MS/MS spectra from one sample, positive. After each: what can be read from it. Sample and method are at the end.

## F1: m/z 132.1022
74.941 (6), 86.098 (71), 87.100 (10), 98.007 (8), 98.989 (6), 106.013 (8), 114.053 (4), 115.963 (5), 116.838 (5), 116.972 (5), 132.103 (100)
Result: Composition C6H14NO2+; not identified further. A better scan would help confirm this. Elutes at 10.9 min.

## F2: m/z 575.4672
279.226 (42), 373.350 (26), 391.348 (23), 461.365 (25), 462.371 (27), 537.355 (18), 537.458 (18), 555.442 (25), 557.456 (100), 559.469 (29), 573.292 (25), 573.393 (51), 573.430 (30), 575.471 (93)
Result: Best ion formula, uncertain: C36H63O5+. Elutes at 10.9 min.

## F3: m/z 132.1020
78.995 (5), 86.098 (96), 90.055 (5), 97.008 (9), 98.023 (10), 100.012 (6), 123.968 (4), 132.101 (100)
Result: Composition C6H14NO2+; not identified further. A better scan would help confirm this. Elutes at 10.9 min.

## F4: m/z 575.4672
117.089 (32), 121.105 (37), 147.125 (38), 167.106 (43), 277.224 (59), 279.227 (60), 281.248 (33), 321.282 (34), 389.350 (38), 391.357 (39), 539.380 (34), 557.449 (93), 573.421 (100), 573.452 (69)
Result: Best ion formula, uncertain: C36H63O5+. A better scan would help confirm this. Some main peaks are unassigned, so the spectrum may be mixed. Elutes at 11.0 min.

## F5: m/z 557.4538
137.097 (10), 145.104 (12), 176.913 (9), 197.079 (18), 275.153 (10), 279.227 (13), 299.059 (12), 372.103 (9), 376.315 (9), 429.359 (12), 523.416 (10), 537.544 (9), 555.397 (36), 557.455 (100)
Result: Best ion formula, uncertain: C36H61O4+. A better scan would help confirm this. Elutes at 11.0 min.

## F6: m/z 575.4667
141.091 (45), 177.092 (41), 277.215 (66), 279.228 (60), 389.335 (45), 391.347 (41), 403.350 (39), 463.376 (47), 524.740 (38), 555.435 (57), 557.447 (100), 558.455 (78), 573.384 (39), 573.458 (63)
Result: Low-mass fragments fit 141.091 C8H13O2+. No formula scored well. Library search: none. Elutes at 11.0 min.

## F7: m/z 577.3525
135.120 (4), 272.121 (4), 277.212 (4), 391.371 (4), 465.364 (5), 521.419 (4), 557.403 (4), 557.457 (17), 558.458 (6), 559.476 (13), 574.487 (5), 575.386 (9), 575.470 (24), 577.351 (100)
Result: Best ion formula, uncertain: C34H50NaO6+. This ion alone may not settle the call. Elutes at 11.0 min.

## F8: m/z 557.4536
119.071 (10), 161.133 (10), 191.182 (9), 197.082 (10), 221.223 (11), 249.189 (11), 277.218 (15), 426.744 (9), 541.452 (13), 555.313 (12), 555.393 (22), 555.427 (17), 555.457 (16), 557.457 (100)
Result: Best ion formula, uncertain: C36H61O4+. A better scan would help confirm this. Elutes at 11.1 min.

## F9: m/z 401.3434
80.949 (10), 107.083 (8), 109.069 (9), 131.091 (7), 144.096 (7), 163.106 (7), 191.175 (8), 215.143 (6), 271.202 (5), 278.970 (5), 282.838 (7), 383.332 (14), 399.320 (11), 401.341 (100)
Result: Best ion formula, uncertain: C27H45O2+. A better scan would help confirm this. Elutes at 11.1 min.

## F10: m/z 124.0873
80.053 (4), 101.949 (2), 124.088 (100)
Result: Best ion formula, uncertain: C6H10N3+. A better scan would help confirm this. Elutes at 11.1 min.

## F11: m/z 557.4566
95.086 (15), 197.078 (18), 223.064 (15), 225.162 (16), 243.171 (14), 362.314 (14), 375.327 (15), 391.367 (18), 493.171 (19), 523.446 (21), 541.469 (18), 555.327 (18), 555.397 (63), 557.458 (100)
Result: Best ion formula, uncertain: C36H61O4+. A better scan would help confirm this. Some main peaks are unassigned, so the spectrum may be mixed. Elutes at 11.1 min.

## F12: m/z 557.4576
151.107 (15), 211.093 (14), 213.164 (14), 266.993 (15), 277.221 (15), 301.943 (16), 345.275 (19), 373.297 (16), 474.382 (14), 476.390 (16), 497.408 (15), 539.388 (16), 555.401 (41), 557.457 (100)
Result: Best ion formula, uncertain: C36H61O4+. A better scan would help confirm this. Some main peaks are unassigned, so the spectrum may be mixed. Elutes at 11.1 min.

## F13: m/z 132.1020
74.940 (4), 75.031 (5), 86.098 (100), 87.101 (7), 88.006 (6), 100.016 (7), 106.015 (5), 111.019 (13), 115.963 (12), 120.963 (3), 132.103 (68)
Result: Composition C6H14NO2+; not identified further. A better scan would help confirm this. Elutes at 11.1 min.

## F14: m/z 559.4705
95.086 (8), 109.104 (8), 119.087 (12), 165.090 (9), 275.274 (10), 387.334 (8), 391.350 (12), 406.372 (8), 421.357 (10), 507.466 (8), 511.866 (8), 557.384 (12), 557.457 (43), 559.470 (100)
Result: Best ion formula, uncertain: C36H63O4+. Elutes at 11.1 min.

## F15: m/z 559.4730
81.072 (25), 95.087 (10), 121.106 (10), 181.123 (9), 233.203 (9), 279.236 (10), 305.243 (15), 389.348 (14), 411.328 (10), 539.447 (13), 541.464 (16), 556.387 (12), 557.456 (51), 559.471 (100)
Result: Best ion formula, uncertain: C36H63O4+. A better scan would help confirm this. Elutes at 11.2 min.

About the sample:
Source: Mus musculus
Acquired on: maXis
Study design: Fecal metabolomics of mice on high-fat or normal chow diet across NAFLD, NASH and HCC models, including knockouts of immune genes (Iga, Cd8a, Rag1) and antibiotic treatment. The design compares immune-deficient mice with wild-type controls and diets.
This injection: time: 11 months; antibiotics: none; method: reverse phase C18, ESI positive, maXis Impact HD; health: Colon, NASH, obese; strain: C57Bl/6; extract: ethanol-water (9:1); treatment: high-fat diet; material: feces
Title: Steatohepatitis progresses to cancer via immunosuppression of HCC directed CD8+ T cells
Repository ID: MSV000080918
